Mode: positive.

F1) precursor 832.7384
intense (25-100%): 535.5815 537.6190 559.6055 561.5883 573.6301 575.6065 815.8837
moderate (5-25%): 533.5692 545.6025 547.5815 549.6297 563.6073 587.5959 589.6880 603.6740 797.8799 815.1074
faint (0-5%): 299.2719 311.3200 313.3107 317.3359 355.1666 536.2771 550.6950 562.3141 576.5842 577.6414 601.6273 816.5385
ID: Best ion formula, uncertain: C52H98NO6+. Eluted at 1628 s.

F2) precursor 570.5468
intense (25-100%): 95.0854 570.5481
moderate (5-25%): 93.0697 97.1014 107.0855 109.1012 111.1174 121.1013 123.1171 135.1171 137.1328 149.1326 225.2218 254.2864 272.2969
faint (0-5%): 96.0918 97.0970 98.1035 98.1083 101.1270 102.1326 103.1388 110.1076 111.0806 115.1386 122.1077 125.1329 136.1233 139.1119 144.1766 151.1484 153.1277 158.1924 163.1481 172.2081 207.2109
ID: Fragments with one fitting formula: 163.1481 C12H19+, 151.1484 C11H19+, 149.1326 C11H17+, 137.1328 C10H17+, 135.1171 C10H15+, 125.1329 C9H17+, 123.1171 C9H15+, 121.1013 C9H13+, 111.1174 C8H15+, 109.1012 C8H13+, 107.0855 C8H11+, 97.1014 C7H13+, 95.0854 C7H11+, 93.0697 C7H9+. Eluted at 1660 s.

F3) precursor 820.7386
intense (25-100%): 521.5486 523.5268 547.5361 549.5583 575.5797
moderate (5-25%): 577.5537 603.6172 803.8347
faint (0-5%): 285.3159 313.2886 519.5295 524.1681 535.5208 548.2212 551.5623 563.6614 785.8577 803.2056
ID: The ion is C51H98NO6+. A better scan would help confirm this. Estimated probability 0.90. Eluted at 1638 s.
Peaks: 577.5537: C38H73O3+; 575.5797: C39H75O2+; 549.5583: C37H73O2+

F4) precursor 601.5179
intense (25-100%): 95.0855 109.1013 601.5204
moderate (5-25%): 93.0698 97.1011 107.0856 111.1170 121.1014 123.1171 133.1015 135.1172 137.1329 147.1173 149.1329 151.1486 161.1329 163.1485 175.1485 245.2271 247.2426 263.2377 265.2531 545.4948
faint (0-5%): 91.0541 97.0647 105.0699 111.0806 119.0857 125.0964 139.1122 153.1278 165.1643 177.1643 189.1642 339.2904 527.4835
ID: Likely formula C39H70O5 ([M+H-H2O]+, ion C39H69O4+). Estimated probability 0.85. Eluted at 1665 s.
Peaks: 601.5204: C39H69O4+ (precursor); 545.4948: C36H65O3+ (loss of C3H4O); 527.4835: C36H63O2+ (loss of C3H6O2); 339.2904: C21H39O3+; 265.2531: C18H33O+; 263.2377: C18H31O+; 247.2426: C18H31+; 245.2271: C18H29+; 189.1642: C14H21+; 177.1643: C13H21+; 175.1485: C13H19+; 165.1643: C12H21+; 163.1485: C12H19+; 161.1329: C12H17+; 153.1278: C10H17O+; 151.1486: C11H19+; 149.1329: C11H17+; 147.1173: C11H15+; 139.1122: C9H15O+; 137.1329: C10H17+; 135.1172: C10H15+; 133.1015: C10H13+; 125.0964: C8H13O+; 123.1171: C9H15+; 121.1014: C9H13+; 119.0857: C9H11+; 111.1170: C8H15+; 111.0806: C7H11O+; 109.1013: C8H13+; 107.0856: C8H11+; 105.0699: C8H9+; 97.1011: C7H13+; 97.0647: C6H9O+; 95.0855: C7H11+; 93.0698: C7H9+; 91.0541: C7H7+

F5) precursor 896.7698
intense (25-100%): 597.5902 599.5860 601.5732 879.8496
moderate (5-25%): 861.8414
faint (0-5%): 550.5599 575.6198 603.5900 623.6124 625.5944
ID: Best ion formula, uncertain: C57H102NO6+. Much of the strong signal is not assigned to this ion. Eluted at 1620 s.

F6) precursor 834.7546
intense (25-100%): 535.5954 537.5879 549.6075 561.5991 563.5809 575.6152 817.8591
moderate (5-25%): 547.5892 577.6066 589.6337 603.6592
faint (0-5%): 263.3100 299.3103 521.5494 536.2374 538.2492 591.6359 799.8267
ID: Best ion formula, uncertain: C52H100NO6+. A better scan would help confirm this. Estimated probability 0.78. Eluted at 1649 s.
Peaks: 575.6152: C40H79O+; 561.5991: C39H77O+

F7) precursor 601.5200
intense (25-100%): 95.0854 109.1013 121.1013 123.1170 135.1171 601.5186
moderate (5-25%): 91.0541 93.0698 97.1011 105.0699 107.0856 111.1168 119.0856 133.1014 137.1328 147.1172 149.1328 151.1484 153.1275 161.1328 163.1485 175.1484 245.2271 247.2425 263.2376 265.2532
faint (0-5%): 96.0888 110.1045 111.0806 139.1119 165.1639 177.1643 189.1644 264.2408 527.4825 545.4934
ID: Likely formula C39H70O5 ([M+H-H2O]+, ion C39H69O4+). Estimated probability 0.84. Eluted at 1642 s.
Peaks: 601.5186: C39H69O4+ (precursor); 545.4934: C36H65O3+ (loss of C3H4O); 527.4825: C36H63O2+ (loss of C3H6O2); 265.2532: C18H33O+; 263.2376: C18H31O+; 247.2425: C18H31+; 245.2271: C18H29+; 189.1644: C14H21+; 177.1643: C13H21+; 175.1484: C13H19+; 165.1639: C12H21+; 163.1485: C12H19+; 161.1328: C12H17+; 153.1275: C10H17O+; 151.1484: C11H19+; 149.1328: C11H17+; 147.1172: C11H15+; 139.1119: C9H15O+; 137.1328: C10H17+; 135.1171: C10H15+; 133.1014: C10H13+; 123.1170: C9H15+; 121.1013: C9H13+; 119.0856: C9H11+; 111.1168: C8H15+; 111.0806: C7H11O+; 109.1013: C8H13+; 107.0856: C8H11+; 105.0699: C8H9+; 97.1011: C7H13+; 95.0854: C7H11+; 93.0698: C7H9+; 91.0541: C7H7+

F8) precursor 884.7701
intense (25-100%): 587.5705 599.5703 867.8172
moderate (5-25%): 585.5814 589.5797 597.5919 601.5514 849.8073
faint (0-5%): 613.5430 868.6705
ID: Best ion formula, uncertain: C56H102NO6+. Much of the strong signal is not assigned to this ion. Eluted at 1625 s.

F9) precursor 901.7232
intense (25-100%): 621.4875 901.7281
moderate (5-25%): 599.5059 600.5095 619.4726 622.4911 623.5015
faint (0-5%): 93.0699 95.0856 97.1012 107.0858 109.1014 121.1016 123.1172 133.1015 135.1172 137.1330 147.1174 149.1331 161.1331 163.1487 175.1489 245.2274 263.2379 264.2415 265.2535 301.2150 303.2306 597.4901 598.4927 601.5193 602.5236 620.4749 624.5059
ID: Best ion formula, uncertain: C57H98NaO6+. Eluted at 1613 s.
Peaks: 901.7281: C57H98NaO6+ (precursor); 599.5059: C39H67O4+; 597.4901: C39H65O4+; 263.2379: C18H31O+; 123.1172: C9H15+; 121.1016: C9H13+; 109.1014: C8H13+; 95.0856: C7H11+

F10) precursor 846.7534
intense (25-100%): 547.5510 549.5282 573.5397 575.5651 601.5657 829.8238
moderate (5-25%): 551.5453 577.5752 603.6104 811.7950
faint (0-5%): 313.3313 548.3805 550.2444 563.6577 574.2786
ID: Best ion formula, uncertain: C53H100NO6+. Eluted at 1640 s.

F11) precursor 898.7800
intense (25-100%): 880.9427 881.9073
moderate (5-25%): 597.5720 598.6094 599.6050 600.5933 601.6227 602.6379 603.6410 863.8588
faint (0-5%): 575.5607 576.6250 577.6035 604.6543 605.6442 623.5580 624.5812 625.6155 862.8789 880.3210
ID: The ion is C57H102NO6+. What was isolated is the M+2 isotope of that ion. Eluted at 1622 s.

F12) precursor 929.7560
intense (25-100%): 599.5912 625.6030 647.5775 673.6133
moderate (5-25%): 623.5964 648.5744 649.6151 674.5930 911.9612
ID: Best ion formula, uncertain: C59H102NaO6+. Eluted at 1656 s.
Peaks: 623.5964: C40H79O4+

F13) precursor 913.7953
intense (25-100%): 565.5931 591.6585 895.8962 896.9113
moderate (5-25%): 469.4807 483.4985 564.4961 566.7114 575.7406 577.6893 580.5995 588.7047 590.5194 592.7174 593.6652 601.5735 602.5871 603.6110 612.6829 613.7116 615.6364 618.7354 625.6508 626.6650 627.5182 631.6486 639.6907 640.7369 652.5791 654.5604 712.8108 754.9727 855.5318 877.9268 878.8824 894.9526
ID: Best ion formula, uncertain: C57H105N2O6+. This ion alone may not settle the call. Eluted at 1640 s.

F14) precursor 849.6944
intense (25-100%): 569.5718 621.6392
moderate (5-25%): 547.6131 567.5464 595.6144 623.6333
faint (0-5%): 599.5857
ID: The ion is C53H94NaO6+. A better scan would help confirm this. Eluted at 1607 s.

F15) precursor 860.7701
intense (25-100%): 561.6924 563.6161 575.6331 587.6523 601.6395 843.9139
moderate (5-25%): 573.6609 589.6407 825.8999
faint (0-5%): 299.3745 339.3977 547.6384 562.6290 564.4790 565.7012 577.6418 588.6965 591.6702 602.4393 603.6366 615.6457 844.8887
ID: Best ion formula, uncertain: C54H102NO6+. Eluted at 1649 s.

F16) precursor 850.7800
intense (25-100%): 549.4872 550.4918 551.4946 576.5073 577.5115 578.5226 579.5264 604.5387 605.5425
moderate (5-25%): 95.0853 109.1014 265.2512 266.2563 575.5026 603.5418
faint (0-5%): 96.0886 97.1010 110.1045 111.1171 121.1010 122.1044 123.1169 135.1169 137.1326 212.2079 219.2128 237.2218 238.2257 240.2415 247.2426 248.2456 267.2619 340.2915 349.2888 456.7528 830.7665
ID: Best ion formula, uncertain: C53H102NO6+. What was isolated is the M+2 isotope of that ion. Eluted at 1662 s.

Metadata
Organism: Homo sapiens
Acquired on: LTQ Velos ETD
Clinical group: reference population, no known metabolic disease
Material: blood plasma
Method: LC-MS/MS lipidomics positive mode
Study: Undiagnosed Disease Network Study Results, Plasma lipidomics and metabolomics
